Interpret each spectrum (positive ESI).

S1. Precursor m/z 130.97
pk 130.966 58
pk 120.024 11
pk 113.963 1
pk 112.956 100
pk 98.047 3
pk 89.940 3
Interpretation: Reads as inorganic or metal-containing ion. Eluted at 1047 s.

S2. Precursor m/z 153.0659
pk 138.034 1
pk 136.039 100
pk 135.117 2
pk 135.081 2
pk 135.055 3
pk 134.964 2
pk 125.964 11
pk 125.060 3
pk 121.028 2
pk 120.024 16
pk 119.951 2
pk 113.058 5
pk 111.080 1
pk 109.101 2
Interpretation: No confident formula. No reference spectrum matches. Eluted at 1049 s.

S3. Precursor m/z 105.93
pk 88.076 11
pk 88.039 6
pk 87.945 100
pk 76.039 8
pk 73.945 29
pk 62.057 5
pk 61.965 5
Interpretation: Reads as inorganic or metal-containing ion. Eluted at 1058 s.

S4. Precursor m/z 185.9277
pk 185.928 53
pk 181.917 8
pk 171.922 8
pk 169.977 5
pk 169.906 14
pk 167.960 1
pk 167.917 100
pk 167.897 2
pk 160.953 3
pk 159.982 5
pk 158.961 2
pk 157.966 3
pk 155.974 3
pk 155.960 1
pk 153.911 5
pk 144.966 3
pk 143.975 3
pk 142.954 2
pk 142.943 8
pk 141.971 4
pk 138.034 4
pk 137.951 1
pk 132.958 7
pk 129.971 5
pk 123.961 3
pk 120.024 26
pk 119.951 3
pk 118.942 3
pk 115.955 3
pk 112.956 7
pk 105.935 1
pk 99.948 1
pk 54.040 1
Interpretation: Reads as inorganic or metal-containing ion. Eluted at 1061 s.

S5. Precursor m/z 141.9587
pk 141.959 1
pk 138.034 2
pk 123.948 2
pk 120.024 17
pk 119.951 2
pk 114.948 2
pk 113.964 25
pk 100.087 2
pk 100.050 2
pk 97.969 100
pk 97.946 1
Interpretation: Reads as inorganic or metal-containing ion. Eluted at 1063 s.

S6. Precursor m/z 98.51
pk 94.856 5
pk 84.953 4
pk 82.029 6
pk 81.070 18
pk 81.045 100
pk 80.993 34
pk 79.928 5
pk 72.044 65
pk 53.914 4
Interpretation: No confident formula. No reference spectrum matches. Eluted at 1068 s.

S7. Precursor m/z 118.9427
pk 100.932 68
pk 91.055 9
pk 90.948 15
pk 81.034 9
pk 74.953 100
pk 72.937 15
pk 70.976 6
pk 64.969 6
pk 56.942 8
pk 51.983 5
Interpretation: Reads as inorganic or metal-containing ion. Eluted at 1072 s.

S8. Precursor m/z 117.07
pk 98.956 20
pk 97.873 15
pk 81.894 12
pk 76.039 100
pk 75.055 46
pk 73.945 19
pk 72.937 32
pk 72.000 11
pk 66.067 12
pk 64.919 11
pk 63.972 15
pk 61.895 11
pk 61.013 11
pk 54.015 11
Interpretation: No confident formula. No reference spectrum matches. Eluted at 1073 s.

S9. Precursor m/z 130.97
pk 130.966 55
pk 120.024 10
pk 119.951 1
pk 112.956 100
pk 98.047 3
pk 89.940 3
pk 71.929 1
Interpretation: Reads as inorganic or metal-containing ion. Eluted at 1080 s.

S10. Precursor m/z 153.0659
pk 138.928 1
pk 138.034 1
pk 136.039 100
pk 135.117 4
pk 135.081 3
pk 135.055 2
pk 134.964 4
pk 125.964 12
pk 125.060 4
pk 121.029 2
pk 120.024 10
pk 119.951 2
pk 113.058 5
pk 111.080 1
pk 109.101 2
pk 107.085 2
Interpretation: No confident formula. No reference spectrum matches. Eluted at 1082 s.

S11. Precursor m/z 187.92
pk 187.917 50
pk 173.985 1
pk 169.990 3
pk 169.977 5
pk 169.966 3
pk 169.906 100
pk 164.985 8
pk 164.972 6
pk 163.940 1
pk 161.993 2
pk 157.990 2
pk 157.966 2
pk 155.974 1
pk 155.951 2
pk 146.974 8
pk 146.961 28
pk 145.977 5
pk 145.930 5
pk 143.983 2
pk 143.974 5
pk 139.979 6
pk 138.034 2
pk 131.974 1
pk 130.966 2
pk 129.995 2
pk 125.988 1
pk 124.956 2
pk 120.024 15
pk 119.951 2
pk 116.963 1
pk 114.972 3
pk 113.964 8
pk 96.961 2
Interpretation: Reads as inorganic or metal-containing ion. Eluted at 1087 s.

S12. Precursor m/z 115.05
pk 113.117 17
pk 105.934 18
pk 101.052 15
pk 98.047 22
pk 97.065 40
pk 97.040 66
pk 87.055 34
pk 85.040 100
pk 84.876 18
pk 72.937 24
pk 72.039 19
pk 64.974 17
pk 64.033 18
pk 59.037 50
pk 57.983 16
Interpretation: By mass alone: 97.040 C4H5N2O+, 87.055 C3H7N2O+, 85.040 C3H5N2O+. No confident formula. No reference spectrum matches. Eluted at 1089 s.

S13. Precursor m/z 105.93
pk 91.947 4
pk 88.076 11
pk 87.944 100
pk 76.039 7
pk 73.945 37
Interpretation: Reads as inorganic or metal-containing ion. Eluted at 1094 s.

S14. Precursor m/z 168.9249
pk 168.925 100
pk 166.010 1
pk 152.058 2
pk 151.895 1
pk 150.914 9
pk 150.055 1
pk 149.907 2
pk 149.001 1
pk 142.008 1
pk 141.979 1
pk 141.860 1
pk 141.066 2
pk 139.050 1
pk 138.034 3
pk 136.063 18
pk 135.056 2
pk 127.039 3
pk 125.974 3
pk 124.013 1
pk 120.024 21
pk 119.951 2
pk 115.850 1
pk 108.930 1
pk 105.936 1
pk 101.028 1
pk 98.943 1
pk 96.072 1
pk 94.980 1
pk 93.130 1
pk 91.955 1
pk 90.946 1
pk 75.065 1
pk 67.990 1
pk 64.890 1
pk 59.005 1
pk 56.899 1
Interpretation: No confident formula. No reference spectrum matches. Eluted at 1098 s.

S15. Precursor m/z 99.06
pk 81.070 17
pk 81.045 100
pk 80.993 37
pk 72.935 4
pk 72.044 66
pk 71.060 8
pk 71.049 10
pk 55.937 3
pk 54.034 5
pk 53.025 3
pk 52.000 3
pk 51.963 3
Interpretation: No confident formula. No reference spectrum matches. Eluted at 1103 s.

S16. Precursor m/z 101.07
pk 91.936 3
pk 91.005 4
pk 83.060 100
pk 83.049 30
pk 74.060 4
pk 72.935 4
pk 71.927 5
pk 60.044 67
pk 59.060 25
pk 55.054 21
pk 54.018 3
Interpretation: By mass alone: 83.060 C4H7N2+, 60.044 C2H6NO+, 59.060 C2H7N2+, 55.054 C4H7+. No confident formula. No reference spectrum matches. Eluted at 1109 s.

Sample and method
Source given for the study: environmental samples
Acquired on: LTQ Orbitrap Velos Pro
Sample metadata: setting: West Elk stream; time: day 28; material: stream water; microcosm type: biotic; health: hydraulic fracturing unimpacted; treatment: DBNPA biocide
Title: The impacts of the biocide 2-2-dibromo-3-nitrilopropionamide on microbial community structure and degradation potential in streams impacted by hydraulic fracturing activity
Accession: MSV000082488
